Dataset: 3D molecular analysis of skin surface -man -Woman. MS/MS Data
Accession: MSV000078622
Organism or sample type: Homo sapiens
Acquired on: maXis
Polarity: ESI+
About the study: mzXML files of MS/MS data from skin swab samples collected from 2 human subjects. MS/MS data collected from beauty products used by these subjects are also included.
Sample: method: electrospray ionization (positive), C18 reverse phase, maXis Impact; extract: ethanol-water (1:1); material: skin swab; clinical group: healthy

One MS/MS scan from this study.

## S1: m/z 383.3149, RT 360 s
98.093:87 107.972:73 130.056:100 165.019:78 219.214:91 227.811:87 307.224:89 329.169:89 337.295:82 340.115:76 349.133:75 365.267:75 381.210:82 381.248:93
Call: Ion formula probably C23H43O4+. Another ion of the same compound would help confirm this. Some main peaks are unassigned, so the spectrum may be mixed.
